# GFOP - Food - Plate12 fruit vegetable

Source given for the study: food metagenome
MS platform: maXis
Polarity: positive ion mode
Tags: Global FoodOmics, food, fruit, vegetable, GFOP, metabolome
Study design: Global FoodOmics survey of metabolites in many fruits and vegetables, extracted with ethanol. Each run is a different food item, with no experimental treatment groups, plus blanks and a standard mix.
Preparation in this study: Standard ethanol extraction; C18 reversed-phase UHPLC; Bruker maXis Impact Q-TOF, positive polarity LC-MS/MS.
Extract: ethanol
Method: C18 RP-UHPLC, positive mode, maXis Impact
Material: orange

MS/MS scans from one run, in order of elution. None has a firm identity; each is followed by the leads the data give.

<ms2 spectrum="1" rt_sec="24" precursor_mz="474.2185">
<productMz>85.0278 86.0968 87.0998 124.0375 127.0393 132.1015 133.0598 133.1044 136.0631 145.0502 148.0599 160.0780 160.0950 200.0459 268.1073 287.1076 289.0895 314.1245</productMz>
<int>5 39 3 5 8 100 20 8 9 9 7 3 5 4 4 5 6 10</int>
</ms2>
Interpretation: Small ions: 127.0393 C6H7O3+, 86.0968 C5H12N+. Possible markers: 86.0968 (leucine or isoleucine immonium).

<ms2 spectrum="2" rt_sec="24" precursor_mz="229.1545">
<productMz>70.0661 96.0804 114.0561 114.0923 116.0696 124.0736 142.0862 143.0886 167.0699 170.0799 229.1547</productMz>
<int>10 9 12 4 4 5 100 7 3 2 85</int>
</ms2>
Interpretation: Ion formula C11H21N2O3+; adduct and structure open. This scan alone may not settle the call.
Possible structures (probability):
- Tmap, CC(C(=O)N1CCCC1C(=O)[O-])[N+](C)(C)C as [M]+: 0.30
- C[N+](C)(C)CCC(=O)N1CCCC1C(=O)O as [M]+ (in silico): 0.03
- something else: 0.67
Peak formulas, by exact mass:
- 229.1547 C11H21N2O3+ (precursor)
- 142.0862 C7H12NO2+ (loss of C4H9NO)
- 116.0696 C5H10NO2+ (loss of C6H11NO)
- 96.0804 C6H10N+ (loss of C5H11NO3)

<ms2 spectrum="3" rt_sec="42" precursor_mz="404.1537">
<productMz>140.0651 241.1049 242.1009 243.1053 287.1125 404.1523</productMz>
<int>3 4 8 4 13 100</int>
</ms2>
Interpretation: C15H27NNaO10+; most likely C15H27NO10 as [M+Na]+. No structure assigned. This scan alone may not settle the call.
Possible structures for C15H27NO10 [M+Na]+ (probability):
- CC(C)(COC1OC(CO)C(O)C(O)C1O)C(O)C(=O)NCCC(=O)O: 0.14
- something else: 0.86
Peak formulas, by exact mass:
- 404.1523 C15H27NNaO10+ (precursor)
- 287.1125 C13H19O7+ (loss of C2H8NNaO3)
- 241.1049 C10H18NaO5+ (loss of C5H9NO5)
